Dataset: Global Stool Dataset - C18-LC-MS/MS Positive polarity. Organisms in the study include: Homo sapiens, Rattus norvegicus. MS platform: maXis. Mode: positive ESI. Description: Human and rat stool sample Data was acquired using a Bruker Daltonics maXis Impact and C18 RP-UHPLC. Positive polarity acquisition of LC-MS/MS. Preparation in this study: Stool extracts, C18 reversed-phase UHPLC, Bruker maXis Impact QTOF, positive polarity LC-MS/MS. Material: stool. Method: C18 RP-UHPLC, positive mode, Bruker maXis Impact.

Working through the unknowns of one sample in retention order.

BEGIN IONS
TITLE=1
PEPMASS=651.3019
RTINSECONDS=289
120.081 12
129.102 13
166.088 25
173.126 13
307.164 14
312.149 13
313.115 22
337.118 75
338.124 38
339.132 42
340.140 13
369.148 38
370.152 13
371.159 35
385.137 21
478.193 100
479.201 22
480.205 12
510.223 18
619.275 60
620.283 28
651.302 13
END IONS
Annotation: Likely formula C34H42N4O9 ([M+H]+, ion C34H43N4O9+). Likely class: Tetrapyrroles and derivatives. (p = 0.86).
Annotated peaks: 651.302 = precursor; 620.283 = C33H40N4O8+•; 619.275 = C33H39N4O8+ (loss of CH4O); 480.205 = C23H32N2O9+•; 479.201 = C23H31N2O9+; 478.193 = C26H28N3O6+; 385.137 = C20H21N2O6+; 371.159 = C20H23N2O5+; 369.148 = C25H21O3+; 340.140 = C19H20N2O4+•; 339.132 = C19H19N2O4+; 338.124 = C16H20NO7+; 337.118 = C19H17N2O4+; 313.115 = C17H17N2O4+; 312.149 = C21H18N3+; 307.164 = C16H23N2O4+; 129.102 = C6H13N2O+
Ranked candidates for C34H42N4O9 [M+H]+: COC(=O)C1C(=O)c2c([nH]c(CC3NC(=O)C(C)=C3CCO)c2C)C1c1[nH]c(CC2NC(=O)C(CCO)=C2C)c(C)c1CCC(=O)O (in silico) 0.17; something else 0.83

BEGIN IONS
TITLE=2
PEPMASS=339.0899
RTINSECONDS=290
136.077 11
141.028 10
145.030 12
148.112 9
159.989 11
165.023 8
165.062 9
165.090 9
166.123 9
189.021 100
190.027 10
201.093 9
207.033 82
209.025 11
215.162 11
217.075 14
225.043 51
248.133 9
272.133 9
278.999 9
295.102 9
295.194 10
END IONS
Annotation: Reads as siloxane background ion. This scan alone may not settle the call. (p = 0.93)

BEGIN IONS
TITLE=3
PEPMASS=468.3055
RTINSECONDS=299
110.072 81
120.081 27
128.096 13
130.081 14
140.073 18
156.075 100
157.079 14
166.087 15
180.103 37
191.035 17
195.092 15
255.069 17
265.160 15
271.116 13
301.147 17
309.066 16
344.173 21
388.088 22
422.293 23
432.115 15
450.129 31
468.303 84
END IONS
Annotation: Best ion formula, uncertain: C24H42N3O6+. This scan alone may not settle the call.

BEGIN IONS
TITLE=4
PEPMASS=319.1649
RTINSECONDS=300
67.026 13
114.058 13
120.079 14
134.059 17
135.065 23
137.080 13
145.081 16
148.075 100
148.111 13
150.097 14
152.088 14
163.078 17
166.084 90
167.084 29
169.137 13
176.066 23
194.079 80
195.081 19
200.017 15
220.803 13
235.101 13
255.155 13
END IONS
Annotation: Likely formula C17H22N2O4 ([M+H]+, ion C17H23N2O4+). Much of the strong signal is not assigned to this ion.

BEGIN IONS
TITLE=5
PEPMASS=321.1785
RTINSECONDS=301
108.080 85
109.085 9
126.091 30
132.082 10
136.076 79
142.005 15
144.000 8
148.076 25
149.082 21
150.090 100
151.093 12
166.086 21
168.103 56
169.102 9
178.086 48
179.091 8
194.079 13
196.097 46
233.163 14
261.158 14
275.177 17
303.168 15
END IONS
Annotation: Likely formula C17H24N2O4 ([M+H]+, ion C17H25N2O4+). (p = 0.87).
Annotated peaks: 303.168 = C17H23N2O3+ (loss of H2O); 261.158 = C15H21N2O2+ (loss of C2H4O2); 233.163 = C14H21N2O+ (loss of C3H4O3); 196.097 = C10H14NO3+; 178.086 = C10H12NO2+; 166.086 = C9H12NO2+; 150.090 = C9H12NO+; 149.082 = C9H11NO+•; 148.076 = C9H10NO+; 136.076 = C8H10NO+; 126.091 = C7H12NO+; 108.080 = C7H10N+

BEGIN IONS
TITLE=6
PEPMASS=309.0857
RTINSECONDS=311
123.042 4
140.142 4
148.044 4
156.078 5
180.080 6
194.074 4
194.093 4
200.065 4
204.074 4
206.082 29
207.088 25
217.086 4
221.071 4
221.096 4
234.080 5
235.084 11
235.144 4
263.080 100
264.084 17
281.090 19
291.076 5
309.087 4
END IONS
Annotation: [M+H]+ of C17H12N2O4, probably Flazin, O=C(O)c1cc2c([nH]c3ccccc32)c(-c2ccc(CO)o2)n1. (p = 0.78).
Annotated peaks: 309.087 = precursor; 291.076 = C17H11N2O3+ (loss of H2O); 281.090 = C16H13N2O3+ (loss of CO); 263.080 = C16H11N2O2+ (loss of CH2O2); 235.084 = C15H11N2O+ (loss of C2H2O3); 221.096 = C16H13O+ (loss of CN2O3); 206.082 = C14H10N2+•; 180.080 = C13H10N+
Ranked candidates for C17H12N2O4 [M+H]+: Flazin, O=C(O)c1cc2c([nH]c3ccccc32)c(-c2ccc(CO)o2)n1 0.78; something else 0.22

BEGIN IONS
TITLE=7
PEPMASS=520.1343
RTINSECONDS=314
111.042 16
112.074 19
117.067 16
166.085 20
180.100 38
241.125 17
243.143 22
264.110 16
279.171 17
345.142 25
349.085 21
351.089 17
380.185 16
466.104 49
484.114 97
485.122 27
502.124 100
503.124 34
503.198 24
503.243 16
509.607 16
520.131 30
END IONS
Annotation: Losses from the precursor: H2O to 502.124, 2 H2O to 484.114, 3 H2O to 466.104. No confident formula. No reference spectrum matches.

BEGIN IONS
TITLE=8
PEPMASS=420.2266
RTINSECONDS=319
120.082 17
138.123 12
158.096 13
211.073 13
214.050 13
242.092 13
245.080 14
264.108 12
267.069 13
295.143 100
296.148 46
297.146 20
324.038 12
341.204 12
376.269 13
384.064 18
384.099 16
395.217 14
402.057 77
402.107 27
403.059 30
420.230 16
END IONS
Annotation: Best ion formula, uncertain: C25H30N3O3+. This scan alone may not settle the call. Much of the strong signal is not assigned to this ion.

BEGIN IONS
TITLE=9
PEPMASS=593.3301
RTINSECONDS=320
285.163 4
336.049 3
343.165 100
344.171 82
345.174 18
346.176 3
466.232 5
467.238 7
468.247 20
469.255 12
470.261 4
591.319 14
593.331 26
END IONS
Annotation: Likely formula C33H44N4O6 ([M+H]+, ion C33H45N4O6+). Likely class: Tetrapyrroles and derivatives. (p = 0.86).
Annotated peaks: 593.331 = precursor; 469.255 = C28H37O6+; 468.247 = C26H34N3O5+; 467.238 = C28H35O6+; 466.232 = C26H32N3O5+; 344.171 = C19H24N2O4+•; 343.165 = C19H23N2O4+
Ranked candidates for C33H44N4O6 [M+H]+: CCC1=C(C)C(=O)NC1CC1=NC(=Cc2[nH]c(CC3NC(=O)C(CC)C3C)c(C)c2CCC(=O)O)C(CCC(=O)O)=C1C (in silico) 0.12; CCC=C(C)C(Cc1[nH]c(C=C2N=C(CC3NC(=O)C(C)=C3CC)C(C)=C2CCC(=O)O)c(CCC(=O)O)c1C)NC=O 0.04; something else 0.84

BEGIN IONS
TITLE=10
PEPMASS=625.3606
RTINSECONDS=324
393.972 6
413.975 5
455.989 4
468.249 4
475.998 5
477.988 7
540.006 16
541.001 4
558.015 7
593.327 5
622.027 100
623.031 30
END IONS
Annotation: Best ion formula, uncertain: C34H49N4O7+. This scan alone may not settle the call. Much of the strong signal is not assigned to this ion.

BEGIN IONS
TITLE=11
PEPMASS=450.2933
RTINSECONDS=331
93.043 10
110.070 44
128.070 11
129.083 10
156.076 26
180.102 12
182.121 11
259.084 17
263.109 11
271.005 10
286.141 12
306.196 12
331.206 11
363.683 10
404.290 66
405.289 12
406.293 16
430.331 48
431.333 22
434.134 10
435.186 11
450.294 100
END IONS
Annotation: Small ions: 110.070 C5H8N3+. No confident formula. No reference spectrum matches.

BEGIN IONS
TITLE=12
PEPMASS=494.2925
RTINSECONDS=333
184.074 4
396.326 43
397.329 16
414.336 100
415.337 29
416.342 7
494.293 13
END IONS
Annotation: Likely formula C27H43NO5S ([M+H]+, ion C27H44NO5S+). (p = 0.78).
Annotated peaks: 494.293 = precursor; 414.336 = C27H44NO2+ (loss of SO3); 396.326 = C27H42NO+ (loss of H2O4S)

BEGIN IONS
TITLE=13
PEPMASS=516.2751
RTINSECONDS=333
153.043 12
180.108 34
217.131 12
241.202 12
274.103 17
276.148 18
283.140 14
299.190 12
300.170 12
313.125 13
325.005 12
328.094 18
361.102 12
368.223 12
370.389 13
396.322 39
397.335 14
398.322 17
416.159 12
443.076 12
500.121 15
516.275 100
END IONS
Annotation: Likely formula C27H43NO5S ([M+Na]+, ion C27H43NNaO5S+). Another ion of the same compound would help confirm this. (p = 0.73).
Annotated peaks: 516.275 = precursor; 416.159 = C21H29NaO5S+•; 396.322 = C25H43NNaO+; 328.094 = C16H19NNaO3S+; 313.125 = C16H20NNaO4+•; 283.140 = C14H21NO5+•; 274.103 = C13H17NNaO4+

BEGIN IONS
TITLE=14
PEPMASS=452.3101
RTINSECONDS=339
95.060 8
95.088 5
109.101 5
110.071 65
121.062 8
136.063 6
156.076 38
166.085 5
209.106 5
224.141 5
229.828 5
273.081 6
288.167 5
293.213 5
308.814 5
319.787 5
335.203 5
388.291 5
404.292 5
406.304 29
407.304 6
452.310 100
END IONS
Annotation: Likely formula C24H41N3O5 ([M+H]+, ion C24H42N3O5+). This scan alone may not settle the call. (p = 0.74).
Annotated peaks: 452.310 = precursor; 406.304 = C23H40N3O3+ (loss of CH2O2); 209.106 = C14H13N2+; 166.085 = C9H12NO2+; 156.076 = C6H10N3O2+; 121.062 = C6H7N3+•; 110.071 = C5H8N3+; 109.101 = C8H13+; 95.060 = C5H7N2+

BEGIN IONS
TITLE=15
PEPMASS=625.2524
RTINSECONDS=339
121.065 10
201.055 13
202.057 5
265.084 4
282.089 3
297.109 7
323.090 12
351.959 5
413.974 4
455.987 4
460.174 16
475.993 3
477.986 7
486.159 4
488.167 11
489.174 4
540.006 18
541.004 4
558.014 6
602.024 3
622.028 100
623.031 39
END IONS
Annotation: Likely formula C36H36N2O8 ([M+H]+, ion C36H37N2O8+). Much of the strong signal is not assigned to this ion.

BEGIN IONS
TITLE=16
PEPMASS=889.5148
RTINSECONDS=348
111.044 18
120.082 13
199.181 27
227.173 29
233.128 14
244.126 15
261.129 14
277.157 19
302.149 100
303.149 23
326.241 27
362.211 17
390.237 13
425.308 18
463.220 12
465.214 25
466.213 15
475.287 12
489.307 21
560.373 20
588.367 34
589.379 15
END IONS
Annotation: Tentatively CC(C)CC(N)C(=O)NC(CC(C)C)C(=O)NC(C(=O)NC(C(=O)NC(Cc1ccc(O)cc1)C(=O)N1CCCC1C(=O)NC(Cc1c[nH]c2ccccc12)C(=O)O)C(C)C)C(C)C or a related isomer (C47H68N8O9, [M+H]+). (p = 0.59).
Annotated peaks: 302.149 = C16H20N3O3+; 277.157 = C20H21O+; 261.129 = C8H17N6O4+; 244.126 = C8H16N6O3+•; 233.128 = C13H17N2O2+; 227.173 = C8H19N8+; 111.044 = C6H7O2+
Ranked candidates for C47H68N8O9 [M+H]+: CC(C)CC(N)C(=O)NC(CC(C)C)C(=O)NC(C(=O)NC(C(=O)NC(Cc1ccc(O)cc1)C(=O)N1CCCC1C(=O)NC(Cc1c[nH]c2ccccc12)C(=O)O)C(C)C)C(C)C 0.59; something else 0.41

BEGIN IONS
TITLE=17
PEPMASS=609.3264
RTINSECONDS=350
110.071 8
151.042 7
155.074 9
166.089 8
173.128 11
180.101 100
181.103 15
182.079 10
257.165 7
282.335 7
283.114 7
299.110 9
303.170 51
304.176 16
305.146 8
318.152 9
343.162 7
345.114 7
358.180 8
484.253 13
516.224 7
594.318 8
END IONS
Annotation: Best ion formula, uncertain: C33H45N4O7+. (p = 0.52).
Annotated peaks: 484.253 = C27H36N2O6+•; 358.180 = C24H24NO2+; 318.152 = C14H24NO7+; 303.170 = C17H23N2O3+; 299.110 = C14H19O7+; 257.165 = C16H21N2O+; 182.079 = C9H12NO3+; 180.101 = C10H14NO2+; 173.128 = C8H17N2O2+; 110.071 = C5H8N3+

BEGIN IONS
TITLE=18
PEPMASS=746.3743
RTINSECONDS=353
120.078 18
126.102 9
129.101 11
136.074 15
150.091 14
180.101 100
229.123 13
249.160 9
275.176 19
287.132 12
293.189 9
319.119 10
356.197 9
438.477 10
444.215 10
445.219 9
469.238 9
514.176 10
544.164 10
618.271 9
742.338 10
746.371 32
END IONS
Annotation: Small ions: 150.091 C9H12NO+, 126.102 C6H12N3+. No confident formula. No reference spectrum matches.

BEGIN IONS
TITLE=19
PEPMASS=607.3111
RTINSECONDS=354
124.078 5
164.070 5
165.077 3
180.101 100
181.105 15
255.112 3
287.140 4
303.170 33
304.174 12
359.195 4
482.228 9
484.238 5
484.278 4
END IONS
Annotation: Likely formula C33H42N4O7 ([M+H]+, ion C33H43N4O7+). Likely class: Tetrapyrroles and derivatives. (p = 0.85).
Annotated peaks: 359.195 = C20H27N2O4+; 303.170 = C17H23N2O3+; 180.101 = C10H14NO2+; 164.070 = C9H10NO2+

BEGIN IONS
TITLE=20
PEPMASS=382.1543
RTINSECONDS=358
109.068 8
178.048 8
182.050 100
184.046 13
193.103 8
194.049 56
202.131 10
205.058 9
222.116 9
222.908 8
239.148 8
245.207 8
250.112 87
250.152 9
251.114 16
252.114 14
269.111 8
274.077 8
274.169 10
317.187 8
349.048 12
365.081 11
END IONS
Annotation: Likely formula C16H23N5O4S ([M+H]+, ion C16H24N5O4S+). Likely class: Purine nucleosides. (p = 0.76).
Annotated peaks: 250.152 = C8H20N5O4+; 250.112 = C11H16N5S+; 239.148 = C11H19N4O2+; 222.116 = C9H20NO3S+; 194.049 = C7H8N5S+; 193.103 = C12H17S+; 184.046 = C5H6N5O3+; 182.050 = C6H8N5S+; 178.048 = C9H8NO3+
Ranked candidates for C16H23N5O4S [M+H]+: CSc1nc(NCC=C(C)C)c2ncn(C3OC(CO)C(O)C3O)c2n1 0.43; C=C(C)CCNc1nc(SC)nc2c1ncn2C1OC(CO)C(O)C1O 0.08; CSc1nc(NC=CC(C)C)c2ncn(C3OC(CO)C(O)C3O)c2n1 0.03; something else 0.46

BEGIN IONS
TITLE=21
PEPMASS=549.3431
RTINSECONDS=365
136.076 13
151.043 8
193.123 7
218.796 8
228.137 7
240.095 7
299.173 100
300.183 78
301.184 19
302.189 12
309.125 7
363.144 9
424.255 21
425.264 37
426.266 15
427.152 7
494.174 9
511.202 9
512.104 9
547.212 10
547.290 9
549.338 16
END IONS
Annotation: Likely formula C32H44N4O4 ([M+H]+, ion C32H45N4O4+). This scan alone may not settle the call. (p = 0.84).
Annotated peaks: 549.338 = precursor; 425.264 = C25H35N3O3+•; 363.144 = C20H19N4O3+; 300.183 = C18H24N2O2+•; 299.173 = C18H23N2O2+; 228.137 = C15H18NO+; 193.123 = C12H17O2+; 136.076 = C8H10NO+

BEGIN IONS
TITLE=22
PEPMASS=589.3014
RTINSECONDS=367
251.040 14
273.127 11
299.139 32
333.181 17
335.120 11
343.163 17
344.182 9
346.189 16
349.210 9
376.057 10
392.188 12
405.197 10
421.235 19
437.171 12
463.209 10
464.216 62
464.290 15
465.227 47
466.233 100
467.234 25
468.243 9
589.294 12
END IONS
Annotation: Likely formula C33H40N4O6 ([M+H]+, ion C33H41N4O6+). Likely class: Tetrapyrroles and derivatives. (p = 0.84).
Annotated peaks: 589.294 = precursor; 465.227 = C28H33O6+; 464.290 = C28H38N3O3+; 464.216 = C26H30N3O5+; 463.209 = C28H31O6+; 437.171 = C24H25N2O6+; 405.197 = C21H29N2O6+; 392.188 = C27H24N2O+•; 376.057 = C19H10N3O6+; 349.210 = C19H29N2O4+; 346.189 = C22H24N3O+; 344.182 = C15H26N3O6+; 343.163 = C19H23N2O4+; 333.181 = C18H25N2O4+; 299.139 = C17H19N2O3+; 273.127 = C20H17O+; 251.040 = C9H7N4O5+
Ranked candidates for C33H40N4O6 [M+H]+: C=CC1=C(C)C(CC2=NC(=Cc3[nH]c(CC4NC(=O)C(C)=C4CC)c(C)c3CCC(=O)O)C(CCC(=O)O)=C2C)NC1=O 0.40; CCC1=C(C)C(=O)N=C1C=c1[nH]c(=Cc2[nH]c(CC3NC(=O)C(CC)=C3C)c(C)c2CCC(=O)O)c(CCC(=O)O)c1C 0.03; CCC1=C(C)C(C=c2[nH]c(=Cc3[nH]c(CC4NC(=O)C(C)=C4CC)c(C)c3CCC(=O)O)c(CCC(=O)O)c2C)=NC1=O 0.03; something else 0.54
